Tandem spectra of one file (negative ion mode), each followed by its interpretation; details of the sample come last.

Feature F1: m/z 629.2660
59.014 / 56 C2H3O2-
71.014 / 49 C3H3O2-
73.029 / 20 C3H5O2-
85.030 / 19 C4H5O2-
89.024 / 32 C3H5O3-
101.024 / 48 C4H5O3-
113.024 / 15 C5H5O3-
119.035 / 14 C4H7O4-
145.051 / 18 C6H9O4-
161.046 / 14 C6H9O5-
179.056 / 24 C6H11O6-
367.124 / 74 C14H23O11-
407.193 / 14 C18H31O10-
569.245 / 100 C24H41O15- loss of C2H4O2
Result: Ion formula probably C26H45O17-. Confidence 0.83. Collision energy 27.5.

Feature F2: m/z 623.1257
85.030 / 5 C4H5O2-
113.025 / 8 C5H5O3-
227.035 / 36 C13H7O4-
255.030 / 46
256.036 / 7
284.033 / 47 C15H8O6-•
285.040 / 14
447.093 / 100 C21H19O11-
448.097 / 10
Result: [M-H]- of C27H28O17; a weak lead is O=C(O)C1OC(Oc2cc3oc(-c4ccc(O)cc4)cc(=O)c3c(O)c2OC2OC(CO)C(O)C(O)C2O)C(O)C(O)C1O or something close to it. Confidence 0.52. Collision energy 27.5.

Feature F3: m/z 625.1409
151.004 / 11
227.035 / 5 C13H7O4-
243.030 / 6 C13H7O5-
255.030 / 7
271.025 / 63
272.029 / 5
299.020 / 100
300.026 / 29
301.035 / 54 C15H9O7-
302.039 / 4
449.098 / 6
462.080 / 23 C21H18O12-•
463.088 / 40 C21H19O12-
625.141 / 87 C27H29O17- (precursor)
Result: [M-H]- of C27H30O17; a weak lead is q-Gal-glu, O=c1c(OC2OC(CO)C(O)C(O)C2O)c(-c2ccc(O)c(O)c2)oc2cc(OC3OC(CO)C(O)C(O)C3O)cc(O)c12 or something close to it. Class: Flavonoids. Confidence 0.65. Collision energy 27.5.
Ranked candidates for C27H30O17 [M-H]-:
q-Gal-glu, O=c1c(OC2OC(CO)C(O)C(O)C2O)c(-c2ccc(O)c(O)c2)oc2cc(OC3OC(CO)C(O)C(O)C3O)cc(O)c12, p=0.65
COC1OC(Oc2cc(O)c3c(=O)c(OC4OC(CO)C(O)C(O)C4O)c(-c4ccc(O)c(O)c4)oc3c2)C(O)C(O)C1O, p=0.04
something else, p=0.31

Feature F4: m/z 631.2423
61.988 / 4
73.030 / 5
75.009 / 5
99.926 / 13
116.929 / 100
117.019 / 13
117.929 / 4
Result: Low-mass fragments fit 117.019 C4H5O4-, 75.009 C2H3O3-. No formula scored well. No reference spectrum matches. Collision energy 27.5.

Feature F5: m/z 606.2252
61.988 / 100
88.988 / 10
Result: Formula candidates: C22H40NO18- 0.85. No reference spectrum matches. Collision energy 27.5.

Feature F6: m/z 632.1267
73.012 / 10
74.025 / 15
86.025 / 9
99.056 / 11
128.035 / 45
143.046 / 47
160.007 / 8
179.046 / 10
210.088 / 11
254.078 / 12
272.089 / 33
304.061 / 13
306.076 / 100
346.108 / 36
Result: Low-mass fragments fit 143.046 C5H7N2O3-, 128.035 C5H6NO3-, 99.056 C4H7N2O-, 86.025 C3H4NO2-, 74.025 C2H4NO2-. Possible markers: 74.025 (glycinate). No formula scored well. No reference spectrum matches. Collision energy 27.5.

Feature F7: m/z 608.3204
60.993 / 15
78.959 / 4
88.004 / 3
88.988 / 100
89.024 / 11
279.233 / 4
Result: Formula candidates: C28H51NO11P- 0.85. The first would be C28H52NO11P as [M-H]-. Assuming C28H51NO11P-: fragments: 279.233 C18H31O2-, 89.024 C3H5O3-, 88.988 C2HO4-, 60.993 CHO3-. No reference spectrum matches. Collision energy 27.5.

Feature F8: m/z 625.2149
59.014 / 61 C2H3O2-
61.988 / 51
71.014 / 100 C3H3O2-
85.030 / 50 C4H5O2-
89.024 / 47 C3H5O3-
101.024 / 73 C4H5O3-
113.024 / 53 C5H5O3-
161.046 / 54 C6H9O5-
187.088 / 31
221.066 / 33 C8H13O7-
245.067 / 32 C10H13O7-
301.119 / 32
323.098 / 27 C12H19O10-
463.172 / 60
Result: Ion formula probably C29H37O15-. Confidence 0.70. Collision energy 27.5.

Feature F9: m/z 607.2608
59.014 / 97 C2H3O2-
71.014 / 100 C3H3O2-
73.029 / 36 C3H5O2-
85.030 / 23 C4H5O2-
89.024 / 59 C3H5O3-
101.025 / 83 C4H5O3-
113.025 / 34 C5H5O3-
119.035 / 26 C4H7O4-
161.046 / 76 C6H9O5-
179.056 / 44 C6H11O6-
255.029 / 20
489.105 / 38
490.107 / 22
547.239 / 57 C25H39O13- loss of C2H4O2
Result: C27H43O15-; most likely C25H40O13 as [M+CH3COO]-. No structure assigned. Confidence 0.76. Collision energy 27.5.

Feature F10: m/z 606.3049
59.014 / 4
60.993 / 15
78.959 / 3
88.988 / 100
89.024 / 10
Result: Formula candidates: C28H49NO11P- 0.79. The first would be C28H50NO11P as [M-H]-. Assuming C28H49NO11P-: fragment formulas: 89.024 C3H5O3-, 88.988 C2HO4-, 60.993 CHO3-. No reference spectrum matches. Collision energy 27.5.

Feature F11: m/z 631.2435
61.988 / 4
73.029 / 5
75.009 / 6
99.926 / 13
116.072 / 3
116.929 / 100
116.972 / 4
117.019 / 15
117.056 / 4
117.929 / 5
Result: Low-mass fragments fit 117.019 C4H5O4-, 75.009 C2H3O3-. No formula scored well. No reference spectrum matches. Collision energy 27.5.

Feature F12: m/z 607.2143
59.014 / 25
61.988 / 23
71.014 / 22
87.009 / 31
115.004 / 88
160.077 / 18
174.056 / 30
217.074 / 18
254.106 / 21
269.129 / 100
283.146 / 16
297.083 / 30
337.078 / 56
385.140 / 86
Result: Low-mass fragments fit 115.004 C4H3O4-, 87.009 C3H3O3-, 71.014 C3H3O2-, 59.014 C2H3O2-. Formula candidates: C28H35N2O13- 0.50. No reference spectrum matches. Collision energy 27.5.

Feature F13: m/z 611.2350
59.014 / 93 C2H3O2-
61.988 / 34
71.014 / 72 C3H3O2-
89.024 / 84 C3H5O3-
101.024 / 31 C4H5O3-
113.024 / 27 C5H5O3-
119.035 / 34 C4H7O4-
179.056 / 37 C6H11O6-
227.035 / 26 C13H7O4-
255.029 / 36
256.033 / 24
285.040 / 100
286.043 / 80
287.046 / 70
Result: Ion formula probably C29H39O14-. Confidence 0.88. Collision energy 27.5.

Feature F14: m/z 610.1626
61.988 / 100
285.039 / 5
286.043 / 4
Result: Formula candidates: C36H24N3O7- 0.33. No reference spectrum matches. Collision energy 27.5.

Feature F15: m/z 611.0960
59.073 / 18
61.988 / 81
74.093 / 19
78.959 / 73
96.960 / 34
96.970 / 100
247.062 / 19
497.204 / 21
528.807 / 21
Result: Reads as inorganic or metal-containing ion. Confidence 0.80. Collision energy 27.5.

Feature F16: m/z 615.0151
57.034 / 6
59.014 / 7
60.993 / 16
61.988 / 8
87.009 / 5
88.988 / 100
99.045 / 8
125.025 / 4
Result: Low-mass fragments fit 99.045 C5H7O2-, 87.009 C3H3O3-, 59.014 C2H3O2-, 57.034 C3H5O-. No formula scored well. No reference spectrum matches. Collision energy 27.5.

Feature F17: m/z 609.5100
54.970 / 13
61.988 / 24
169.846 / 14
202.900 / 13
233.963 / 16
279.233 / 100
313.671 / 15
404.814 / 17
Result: Ion formula probably C37H69O6-. Much of the strong signal is not assigned to this ion. Collision energy 27.5.

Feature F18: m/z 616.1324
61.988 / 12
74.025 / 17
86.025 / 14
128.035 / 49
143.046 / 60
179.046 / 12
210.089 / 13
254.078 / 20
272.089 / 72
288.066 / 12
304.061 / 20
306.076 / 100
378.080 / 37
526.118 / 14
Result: Low-mass fragments fit 143.046 C5H7N2O3-, 128.035 C5H6NO3-, 86.025 C3H4NO2-, 74.025 C2H4NO2-. Possible markers: 74.025 (glycinate). No formula scored well. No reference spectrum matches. Collision energy 27.5.

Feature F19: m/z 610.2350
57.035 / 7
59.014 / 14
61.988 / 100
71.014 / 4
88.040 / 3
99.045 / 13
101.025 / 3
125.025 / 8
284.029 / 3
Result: Low-mass fragments fit 125.025 C6H5O3-, 99.045 C5H7O2-, 59.014 C2H3O2-, 57.035 C3H5O-. No formula scored well. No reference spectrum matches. Collision energy 27.5.

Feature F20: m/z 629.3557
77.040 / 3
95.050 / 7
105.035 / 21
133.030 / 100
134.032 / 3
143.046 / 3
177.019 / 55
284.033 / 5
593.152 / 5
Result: Low-mass fragments fit 95.050 C6H7O-. Formula candidates: C33H49N4O8- 0.32. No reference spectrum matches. Collision energy 27.5.

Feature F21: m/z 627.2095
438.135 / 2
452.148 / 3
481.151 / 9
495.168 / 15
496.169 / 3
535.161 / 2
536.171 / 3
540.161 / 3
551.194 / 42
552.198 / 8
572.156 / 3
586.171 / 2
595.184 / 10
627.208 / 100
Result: Mass differences fit CH4O to 595.184, C5H8O4 to 495.168, C6H10O4 to 481.151. No formula scored well. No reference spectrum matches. Collision energy 27.5.

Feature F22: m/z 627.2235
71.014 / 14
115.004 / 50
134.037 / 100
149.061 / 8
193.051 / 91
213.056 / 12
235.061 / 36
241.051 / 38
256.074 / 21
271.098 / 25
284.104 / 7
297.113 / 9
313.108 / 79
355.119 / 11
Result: The ion at 313.108 would be the monomer if this is a proton-bound dimer. Formula candidates: C36H35O10- 0.88. The first would be C36H36O10 as [M-H]-. Assuming C36H35O10-: main product ions: 355.119 C20H19O6-, 313.108 C18H17O5-, 297.113 C18H17O4-, 271.098 C16H15O4-, 241.051 C14H9O4-, 235.061 C12H11O5-, 213.056 C13H9O3-, 193.051 C10H9O4-, 149.061 C9H9O2-, 115.004 C4H3O4-, 71.014 C3H3O2-. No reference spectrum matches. Collision energy 27.5.

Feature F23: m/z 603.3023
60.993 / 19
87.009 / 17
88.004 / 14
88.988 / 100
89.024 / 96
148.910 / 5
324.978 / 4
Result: Low-mass fragments fit 89.024 C3H5O3-, 87.009 C3H3O3-. Possible markers: 89.024 (lactate). No formula scored well. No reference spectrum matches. Collision energy 27.5.

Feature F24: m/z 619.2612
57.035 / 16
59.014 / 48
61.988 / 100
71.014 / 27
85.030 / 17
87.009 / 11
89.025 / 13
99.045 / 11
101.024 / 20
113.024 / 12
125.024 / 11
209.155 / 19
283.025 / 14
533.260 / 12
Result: Low-mass fragments fit 125.024 C6H5O3-, 113.024 C5H5O3-, 101.024 C4H5O3-, 99.045 C5H7O2-, 89.025 C3H5O3-, 87.009 C3H3O3-, 85.030 C4H5O2-, 71.014 C3H3O2-, 59.014 C2H3O2-, 57.035 C3H5O-. No formula scored well. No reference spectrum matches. Collision energy 27.5.

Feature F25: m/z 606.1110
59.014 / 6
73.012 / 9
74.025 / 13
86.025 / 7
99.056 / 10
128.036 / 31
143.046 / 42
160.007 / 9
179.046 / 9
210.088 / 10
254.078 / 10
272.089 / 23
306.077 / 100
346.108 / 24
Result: Low-mass fragments fit 143.046 C5H7N2O3-, 128.036 C5H6NO3-, 99.056 C4H7N2O-, 86.025 C3H4NO2-, 74.025 C2H4NO2-, 59.014 C2H3O2-. No formula scored well. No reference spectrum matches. Collision energy 27.5.

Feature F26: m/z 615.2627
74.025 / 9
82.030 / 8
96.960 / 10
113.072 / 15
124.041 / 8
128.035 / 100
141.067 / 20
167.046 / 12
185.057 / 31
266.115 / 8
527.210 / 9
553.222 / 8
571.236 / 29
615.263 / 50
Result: Low-mass fragments fit 167.046 C7H7N2O3-, 141.067 C6H9N2O2-, 128.035 C5H6NO3-, 113.072 C5H9N2O-, 82.030 C4H4NO-, 74.025 C2H4NO2-. No formula scored well. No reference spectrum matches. Collision energy 27.5.

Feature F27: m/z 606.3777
59.014 / 17 C2H3O2-
78.959 / 28 O3P-
115.921 / 4
116.929 / 5
152.996 / 5 C3H6O5P-
179.892 / 4
196.895 / 4
224.069 / 8 C7H15NO5P-
307.264 / 100 C20H35O2-
308.267 / 9
532.341 / 74 C27H51NO7P- loss of C3H6O2
533.346 / 9
Result: A weak lead: LPC 20:2, C28H54NO7P, [M+CH3COO]-. Confidence 0.65. Collision energy 27.5.

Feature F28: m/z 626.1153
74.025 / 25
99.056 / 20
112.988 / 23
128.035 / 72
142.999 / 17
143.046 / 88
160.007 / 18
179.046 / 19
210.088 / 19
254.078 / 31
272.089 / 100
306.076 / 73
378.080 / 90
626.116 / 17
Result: Low-mass fragments fit 143.046 C5H7N2O3-, 142.999 C5H3O5-, 128.035 C5H6NO3-, 99.056 C4H7N2O-, 74.025 C2H4NO2-. Possible markers: 74.025 (glycinate). No formula scored well. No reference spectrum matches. Collision energy 27.5.

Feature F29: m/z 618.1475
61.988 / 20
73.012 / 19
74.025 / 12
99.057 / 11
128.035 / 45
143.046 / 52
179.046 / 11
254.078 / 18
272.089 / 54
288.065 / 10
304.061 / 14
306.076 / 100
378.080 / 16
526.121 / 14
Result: Low-mass fragments fit 143.046 C5H7N2O3-, 128.035 C5H6NO3-, 99.057 C4H7N2O-, 74.025 C2H4NO2-. No formula scored well. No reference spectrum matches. Collision energy 27.5.

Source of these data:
Study organism: Allium macrostemon
Mass spectrometer: Q Exactive
Dataset: Reference metabolome of Allium macrostemon, several tissues, redundant spectra removed
